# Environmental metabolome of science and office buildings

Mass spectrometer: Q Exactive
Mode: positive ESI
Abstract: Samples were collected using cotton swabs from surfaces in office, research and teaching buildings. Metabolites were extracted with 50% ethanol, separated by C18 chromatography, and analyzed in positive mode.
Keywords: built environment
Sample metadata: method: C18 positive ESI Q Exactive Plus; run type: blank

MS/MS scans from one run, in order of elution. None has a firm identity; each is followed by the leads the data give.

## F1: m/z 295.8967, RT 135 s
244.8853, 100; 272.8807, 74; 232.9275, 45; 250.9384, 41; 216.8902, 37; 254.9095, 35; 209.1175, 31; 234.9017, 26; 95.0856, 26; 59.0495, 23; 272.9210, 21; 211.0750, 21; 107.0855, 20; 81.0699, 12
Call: Likely inorganic or metal-containing ion. (p = 0.80)

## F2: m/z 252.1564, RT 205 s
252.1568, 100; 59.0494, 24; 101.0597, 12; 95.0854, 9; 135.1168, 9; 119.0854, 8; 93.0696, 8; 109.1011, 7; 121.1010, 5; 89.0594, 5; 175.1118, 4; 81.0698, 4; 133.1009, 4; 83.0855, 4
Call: By mass alone: 109.1011 C8H13+, 101.0597 C5H9O2+, 95.0854 C7H11+, 89.0594 C4H9O2+, 83.0855 C6H11+, 81.0698 C6H9+, 59.0494 C3H7O+. Often a marker: 89.0594 (polyethylene glycol unit); isomers are possible.

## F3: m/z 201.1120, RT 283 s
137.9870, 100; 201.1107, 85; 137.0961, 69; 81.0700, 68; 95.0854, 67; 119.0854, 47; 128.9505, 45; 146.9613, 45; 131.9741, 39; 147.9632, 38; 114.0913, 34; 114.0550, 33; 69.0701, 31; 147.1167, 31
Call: Ion C10H17O4+, likely [M+H]+ of C10H16O4; structure open.

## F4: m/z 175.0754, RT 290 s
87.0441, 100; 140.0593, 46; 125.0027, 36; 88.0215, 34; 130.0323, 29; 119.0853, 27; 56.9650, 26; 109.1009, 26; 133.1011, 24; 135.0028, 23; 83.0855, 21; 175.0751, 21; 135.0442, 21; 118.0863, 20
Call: Ion formula probably C11H11O2+.

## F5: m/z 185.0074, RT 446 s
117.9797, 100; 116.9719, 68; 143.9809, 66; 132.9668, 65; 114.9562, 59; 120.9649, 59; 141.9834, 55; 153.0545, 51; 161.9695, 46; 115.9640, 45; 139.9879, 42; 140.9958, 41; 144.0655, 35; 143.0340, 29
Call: Unassigned.

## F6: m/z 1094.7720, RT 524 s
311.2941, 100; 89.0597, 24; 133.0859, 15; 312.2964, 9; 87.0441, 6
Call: Ion C54H112NO20+, likely [M+NH4]+ of C54H108O20; structure open. (p = 0.80).
Peak assignments: 87.0441 C4H7O2+; 89.0597 C4H9O2+; 133.0859 C6H13O3+; 311.2941 C20H39O2+
Ranked candidates for C54H108O20 [M+NH4]+: 0.22 CCCCCCCCCCCCCCCCCC(=O)OCCOCCOCCOCCOCCOCCOCCOCCOCCOCCOCCOCCOCCOCCOCCOCCOCCOCCO (in silico); 0.78 not listed

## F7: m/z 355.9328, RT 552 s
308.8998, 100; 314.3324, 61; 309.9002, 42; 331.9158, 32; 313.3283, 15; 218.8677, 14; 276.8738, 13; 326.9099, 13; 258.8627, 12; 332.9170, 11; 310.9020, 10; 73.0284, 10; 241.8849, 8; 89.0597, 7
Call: Likely inorganic or metal-containing ion. (p = 0.80)

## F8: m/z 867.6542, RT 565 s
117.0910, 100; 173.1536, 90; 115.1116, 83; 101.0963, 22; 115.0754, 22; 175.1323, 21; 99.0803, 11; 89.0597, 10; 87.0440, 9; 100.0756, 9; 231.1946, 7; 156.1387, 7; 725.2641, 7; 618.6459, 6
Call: By mass alone: 173.1536 C10H21O2+, 156.1387 C9H18NO+, 117.0910 C6H13O2+, 115.1116 C7H15O+, 115.0754 C6H11O2+, 101.0963 C6H13O+, 100.0756 C5H10NO+, 99.0803 C6H11O+, 89.0597 C4H9O2+, 87.0440 C4H7O2+.

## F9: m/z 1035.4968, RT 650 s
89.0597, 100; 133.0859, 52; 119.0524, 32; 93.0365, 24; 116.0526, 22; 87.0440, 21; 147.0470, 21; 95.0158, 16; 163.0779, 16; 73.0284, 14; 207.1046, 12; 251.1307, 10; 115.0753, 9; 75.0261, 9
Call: By mass alone: 133.0859 C6H13O3+, 115.0753 C6H11O2+, 89.0597 C4H9O2+, 87.0440 C4H7O2+, 73.0284 C3H5O2+. Often a marker: 133.0859 (polyethylene glycol unit), 89.0597 (polyethylene glycol unit); isomers are possible.
